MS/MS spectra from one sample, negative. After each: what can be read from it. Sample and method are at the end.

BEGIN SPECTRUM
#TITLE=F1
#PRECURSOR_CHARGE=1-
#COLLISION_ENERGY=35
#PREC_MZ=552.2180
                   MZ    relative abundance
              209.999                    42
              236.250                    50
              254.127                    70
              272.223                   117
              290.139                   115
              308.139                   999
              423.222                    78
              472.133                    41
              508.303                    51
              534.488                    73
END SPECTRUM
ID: Tentative formulas, best first: C18H39N3O14P- (65% of fragment height). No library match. Elutes at 3553 s.

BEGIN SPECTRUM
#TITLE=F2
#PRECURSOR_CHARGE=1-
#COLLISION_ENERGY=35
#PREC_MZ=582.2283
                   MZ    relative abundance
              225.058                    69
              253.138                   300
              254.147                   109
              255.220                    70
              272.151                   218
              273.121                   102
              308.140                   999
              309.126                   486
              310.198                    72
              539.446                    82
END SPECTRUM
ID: Tentative formulas, best first: C30H36N3O7S- (78% of fragment height). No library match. Elutes at 3572 s.

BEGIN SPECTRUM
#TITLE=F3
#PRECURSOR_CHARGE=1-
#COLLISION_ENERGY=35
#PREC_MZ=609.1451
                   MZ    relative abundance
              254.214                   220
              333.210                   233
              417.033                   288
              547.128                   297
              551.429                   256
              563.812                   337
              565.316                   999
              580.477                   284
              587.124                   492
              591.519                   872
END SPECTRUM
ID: Ion formula probably C27H29O16-. Some main peaks are unassigned, so the spectrum may be mixed. Elutes at 3576 s.

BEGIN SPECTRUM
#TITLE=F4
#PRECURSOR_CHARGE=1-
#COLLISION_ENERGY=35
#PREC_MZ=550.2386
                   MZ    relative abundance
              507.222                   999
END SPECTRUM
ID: Tentative formulas, best first: C38H32NO3- (72% of fragment height). The first would be C38H33NO3 as [M-H]-. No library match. Elutes at 3580 s.

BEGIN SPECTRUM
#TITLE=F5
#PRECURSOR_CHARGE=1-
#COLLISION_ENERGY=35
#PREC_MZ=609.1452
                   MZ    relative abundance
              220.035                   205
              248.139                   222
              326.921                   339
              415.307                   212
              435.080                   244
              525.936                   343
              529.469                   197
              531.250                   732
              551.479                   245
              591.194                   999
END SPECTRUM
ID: Ion formula probably C27H29O16-. Some main peaks are unassigned, so the spectrum may be mixed. Elutes at 3584 s.

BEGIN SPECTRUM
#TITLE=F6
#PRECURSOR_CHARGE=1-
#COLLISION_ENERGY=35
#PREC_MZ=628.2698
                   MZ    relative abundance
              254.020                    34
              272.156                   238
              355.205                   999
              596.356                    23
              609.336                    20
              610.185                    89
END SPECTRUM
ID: Tentative formulas, best first: C32H42N3O8S- (70% of fragment height). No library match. Elutes at 3586 s.

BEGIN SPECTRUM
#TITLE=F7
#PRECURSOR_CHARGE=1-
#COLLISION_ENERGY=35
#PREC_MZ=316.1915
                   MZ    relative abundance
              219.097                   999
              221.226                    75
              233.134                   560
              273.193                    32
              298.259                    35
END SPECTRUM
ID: Ion formula probably C19H26NO3-. Some main peaks are unassigned, so the spectrum may be mixed. Elutes at 3613 s.

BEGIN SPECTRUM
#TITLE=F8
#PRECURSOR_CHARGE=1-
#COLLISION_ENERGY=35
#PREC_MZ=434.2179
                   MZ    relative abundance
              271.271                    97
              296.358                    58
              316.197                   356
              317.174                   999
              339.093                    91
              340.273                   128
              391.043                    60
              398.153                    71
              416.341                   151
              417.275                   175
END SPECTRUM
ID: Ion formula probably C23H32NO7-. Elutes at 3618 s.

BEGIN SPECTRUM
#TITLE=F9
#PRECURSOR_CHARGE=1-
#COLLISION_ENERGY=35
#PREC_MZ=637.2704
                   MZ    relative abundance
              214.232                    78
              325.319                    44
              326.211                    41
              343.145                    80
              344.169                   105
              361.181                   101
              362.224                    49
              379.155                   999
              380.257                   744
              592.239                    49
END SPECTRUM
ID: Tentative formulas, best first: C22H46N4O15P- (70% of fragment height). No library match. Elutes at 3625 s.

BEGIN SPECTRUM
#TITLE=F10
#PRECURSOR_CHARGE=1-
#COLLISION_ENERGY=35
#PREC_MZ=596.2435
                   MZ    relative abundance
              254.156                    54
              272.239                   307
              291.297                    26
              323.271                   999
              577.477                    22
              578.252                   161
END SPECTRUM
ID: Tentative formulas, best first: C31H38N3O7S- (53% of fragment height). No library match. Elutes at 3631 s.

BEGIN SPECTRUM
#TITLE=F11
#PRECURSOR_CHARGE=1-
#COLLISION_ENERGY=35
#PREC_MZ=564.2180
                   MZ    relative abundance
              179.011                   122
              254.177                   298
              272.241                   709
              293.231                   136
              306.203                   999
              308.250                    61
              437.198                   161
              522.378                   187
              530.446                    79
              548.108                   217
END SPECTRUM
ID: Tentative formulas, best first: C20H43N3O9PS2- (69% of fragment height). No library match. Elutes at 3632 s.

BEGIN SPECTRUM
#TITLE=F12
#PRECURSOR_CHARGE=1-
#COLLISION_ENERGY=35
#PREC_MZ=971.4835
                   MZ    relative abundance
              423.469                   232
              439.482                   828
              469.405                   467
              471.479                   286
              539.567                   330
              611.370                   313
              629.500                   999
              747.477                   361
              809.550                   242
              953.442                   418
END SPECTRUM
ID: Ion formula probably C48H75O20-. A better scan would help confirm this. Elutes at 3635 s.

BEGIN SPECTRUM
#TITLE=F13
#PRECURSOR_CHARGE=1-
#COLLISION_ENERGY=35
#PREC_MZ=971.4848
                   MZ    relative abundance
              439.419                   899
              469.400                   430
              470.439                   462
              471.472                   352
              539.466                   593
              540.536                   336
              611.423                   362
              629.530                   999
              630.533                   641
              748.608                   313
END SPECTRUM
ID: Ion formula probably C48H75O20-. A better scan would help confirm this. Elutes at 3641 s.

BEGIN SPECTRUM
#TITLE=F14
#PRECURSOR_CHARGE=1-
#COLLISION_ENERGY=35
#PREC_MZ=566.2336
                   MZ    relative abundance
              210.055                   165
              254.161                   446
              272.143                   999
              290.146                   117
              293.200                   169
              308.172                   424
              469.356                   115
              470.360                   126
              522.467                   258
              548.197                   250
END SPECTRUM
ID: Tentative formulas, best first: C20H45N3O9PS2- (67% of fragment height). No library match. Elutes at 3656 s.

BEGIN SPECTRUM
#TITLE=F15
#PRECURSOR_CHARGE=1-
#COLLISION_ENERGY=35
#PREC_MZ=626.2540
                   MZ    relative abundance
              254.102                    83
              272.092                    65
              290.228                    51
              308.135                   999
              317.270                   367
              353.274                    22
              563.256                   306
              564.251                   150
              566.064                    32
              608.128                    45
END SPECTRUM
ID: Tentative formulas, best first: C32H40N3O8S- (72% of fragment height). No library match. Elutes at 3664 s.

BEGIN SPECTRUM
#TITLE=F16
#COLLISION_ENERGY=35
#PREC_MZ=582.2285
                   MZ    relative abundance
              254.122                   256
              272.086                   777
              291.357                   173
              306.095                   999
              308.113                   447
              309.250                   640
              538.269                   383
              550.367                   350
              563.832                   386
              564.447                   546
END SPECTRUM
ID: Tentative formulas, best first: C33H35F3NO3S- (54% of fragment height). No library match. Elutes at 3671 s.

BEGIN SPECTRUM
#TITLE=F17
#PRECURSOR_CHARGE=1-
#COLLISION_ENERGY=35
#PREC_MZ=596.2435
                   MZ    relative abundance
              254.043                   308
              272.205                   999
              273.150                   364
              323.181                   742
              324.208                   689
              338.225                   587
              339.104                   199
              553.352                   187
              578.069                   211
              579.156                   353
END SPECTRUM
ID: Tentative formulas, best first: C31H38N3O7S- (70% of fragment height). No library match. Elutes at 3676 s.

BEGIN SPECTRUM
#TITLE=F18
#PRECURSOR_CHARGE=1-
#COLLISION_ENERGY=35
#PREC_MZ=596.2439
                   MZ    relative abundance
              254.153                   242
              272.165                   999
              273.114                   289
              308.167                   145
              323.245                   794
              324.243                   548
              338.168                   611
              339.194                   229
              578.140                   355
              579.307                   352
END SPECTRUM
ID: Tentative formulas, best first: C31H38N3O7S- (62% of fragment height). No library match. Elutes at 3680 s.

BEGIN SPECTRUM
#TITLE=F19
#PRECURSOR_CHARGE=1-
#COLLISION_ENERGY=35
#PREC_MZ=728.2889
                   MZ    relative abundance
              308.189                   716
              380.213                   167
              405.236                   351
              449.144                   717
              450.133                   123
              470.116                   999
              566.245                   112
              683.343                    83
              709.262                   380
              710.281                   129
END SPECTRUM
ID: Losses from the precursor: H2O to 710.281. No formula scored well. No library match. Elutes at 3684 s.

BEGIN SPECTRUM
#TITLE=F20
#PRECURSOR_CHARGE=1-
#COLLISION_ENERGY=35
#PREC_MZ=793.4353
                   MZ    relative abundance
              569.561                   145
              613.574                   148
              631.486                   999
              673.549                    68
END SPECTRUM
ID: Ion formula probably C42H65O14-. This ion alone may not settle the call. Some main peaks are unassigned, so the spectrum may be mixed. Elutes at 3687 s.

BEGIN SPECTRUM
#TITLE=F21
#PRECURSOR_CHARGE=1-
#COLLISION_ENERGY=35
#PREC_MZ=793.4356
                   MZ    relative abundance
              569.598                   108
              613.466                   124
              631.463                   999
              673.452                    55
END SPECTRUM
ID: Ion formula probably C42H65O14-. This ion alone may not settle the call. Elutes at 3690 s.

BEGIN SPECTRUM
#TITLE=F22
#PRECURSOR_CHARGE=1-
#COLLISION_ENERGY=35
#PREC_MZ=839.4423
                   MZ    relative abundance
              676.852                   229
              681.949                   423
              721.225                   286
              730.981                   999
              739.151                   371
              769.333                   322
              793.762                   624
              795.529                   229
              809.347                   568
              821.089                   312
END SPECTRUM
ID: Ion formula probably C43H67O16-. Some main peaks are unassigned, so the spectrum may be mixed. Elutes at 3692 s.

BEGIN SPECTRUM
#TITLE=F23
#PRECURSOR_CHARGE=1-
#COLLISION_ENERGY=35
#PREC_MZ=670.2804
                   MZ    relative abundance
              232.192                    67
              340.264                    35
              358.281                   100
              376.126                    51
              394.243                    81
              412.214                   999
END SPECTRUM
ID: Tentative formulas, best first: C35H45NO10P- (87% of fragment height). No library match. Elutes at 3701 s.

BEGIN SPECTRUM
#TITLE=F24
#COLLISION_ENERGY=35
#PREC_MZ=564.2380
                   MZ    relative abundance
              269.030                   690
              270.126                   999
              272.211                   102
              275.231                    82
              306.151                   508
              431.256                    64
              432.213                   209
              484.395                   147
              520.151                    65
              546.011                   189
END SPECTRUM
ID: Tentative formulas, best first: C27H38N3O8S- (62% of fragment height). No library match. The spectrum may be mixed. Elutes at 3716 s.

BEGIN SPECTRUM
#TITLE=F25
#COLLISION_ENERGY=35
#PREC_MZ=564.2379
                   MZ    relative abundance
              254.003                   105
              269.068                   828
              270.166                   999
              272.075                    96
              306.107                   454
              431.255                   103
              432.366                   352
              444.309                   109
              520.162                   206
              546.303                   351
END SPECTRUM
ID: Tentative formulas, best first: C27H38N3O8S- (51% of fragment height). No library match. Elutes at 3718 s.

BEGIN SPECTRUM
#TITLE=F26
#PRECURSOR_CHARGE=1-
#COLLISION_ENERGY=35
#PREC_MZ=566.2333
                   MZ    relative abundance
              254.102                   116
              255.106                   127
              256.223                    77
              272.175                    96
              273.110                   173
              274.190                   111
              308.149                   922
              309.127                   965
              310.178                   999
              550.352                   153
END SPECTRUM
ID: Tentative formulas, best first: C30H36N3O6S- (79% of fragment height). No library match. Elutes at 3722 s.

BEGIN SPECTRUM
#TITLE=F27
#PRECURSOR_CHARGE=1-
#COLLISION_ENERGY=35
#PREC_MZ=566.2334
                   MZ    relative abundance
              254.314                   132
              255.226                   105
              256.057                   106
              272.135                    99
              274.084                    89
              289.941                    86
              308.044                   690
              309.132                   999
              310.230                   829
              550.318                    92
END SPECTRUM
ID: Tentative formulas, best first: C30H36N3O6S- (68% of fragment height). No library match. Elutes at 3725 s.

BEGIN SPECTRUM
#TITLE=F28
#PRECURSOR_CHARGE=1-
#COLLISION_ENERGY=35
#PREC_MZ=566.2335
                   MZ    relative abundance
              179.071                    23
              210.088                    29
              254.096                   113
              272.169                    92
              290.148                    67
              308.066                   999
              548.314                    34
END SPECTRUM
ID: Tentative formulas, best first: C30H36N3O6S- (89% of fragment height). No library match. Elutes at 3731 s.

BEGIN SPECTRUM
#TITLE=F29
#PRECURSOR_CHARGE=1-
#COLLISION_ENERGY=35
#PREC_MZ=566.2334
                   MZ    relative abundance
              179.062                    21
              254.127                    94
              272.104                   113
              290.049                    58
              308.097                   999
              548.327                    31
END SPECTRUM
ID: Tentative formulas, best first: C30H36N3O6S- (93% of fragment height). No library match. Elutes at 3733 s.

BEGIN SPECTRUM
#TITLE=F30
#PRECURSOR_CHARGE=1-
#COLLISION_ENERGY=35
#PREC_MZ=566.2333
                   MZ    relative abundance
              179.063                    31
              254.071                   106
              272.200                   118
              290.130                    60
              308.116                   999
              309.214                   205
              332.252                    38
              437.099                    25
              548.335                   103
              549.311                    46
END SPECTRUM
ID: Tentative formulas, best first: C30H36N3O6S- (64% of fragment height). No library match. Elutes at 3735 s.

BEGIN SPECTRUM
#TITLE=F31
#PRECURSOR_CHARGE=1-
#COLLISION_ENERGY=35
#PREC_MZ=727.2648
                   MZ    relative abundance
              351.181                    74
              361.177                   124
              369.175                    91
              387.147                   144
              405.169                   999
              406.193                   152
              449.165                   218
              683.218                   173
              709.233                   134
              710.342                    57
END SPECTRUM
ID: Tentative formulas, best first: C35H43N4O11S- (87% of fragment height). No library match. Elutes at 3756 s.

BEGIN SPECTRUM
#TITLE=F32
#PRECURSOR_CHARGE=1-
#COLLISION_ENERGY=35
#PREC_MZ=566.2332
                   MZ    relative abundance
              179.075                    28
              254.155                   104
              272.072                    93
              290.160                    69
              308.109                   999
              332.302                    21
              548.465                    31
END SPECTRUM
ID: Tentative formulas, best first: C30H36N3O6S- (74% of fragment height). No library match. Elutes at 3760 s.

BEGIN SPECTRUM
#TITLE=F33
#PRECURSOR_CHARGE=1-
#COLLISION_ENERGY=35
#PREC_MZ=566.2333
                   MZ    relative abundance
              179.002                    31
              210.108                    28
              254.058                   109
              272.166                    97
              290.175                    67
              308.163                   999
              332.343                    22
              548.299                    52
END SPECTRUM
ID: Tentative formulas, best first: C30H36N3O6S- (86% of fragment height). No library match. Elutes at 3762 s.

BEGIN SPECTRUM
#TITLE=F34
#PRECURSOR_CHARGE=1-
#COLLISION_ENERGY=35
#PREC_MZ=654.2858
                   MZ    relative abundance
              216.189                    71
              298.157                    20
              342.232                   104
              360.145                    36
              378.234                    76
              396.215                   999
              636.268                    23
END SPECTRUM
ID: Tentative formulas, best first: C35H45NO9P- (94% of fragment height); C34H44N3O8S- (94% of fragment height). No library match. Elutes at 3763 s.

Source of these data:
Listed for the study as a whole: Petroselinum crispum, blank sample
Instrument: LTQ-FT (Thermo Fisher Scientific)
Run details: treatment: cultivation shelf grown, 34S labeled; cultivar: Paramount; organism: Petroselinum crispum; tissue: root
Study: LC-MS analysis of parsley
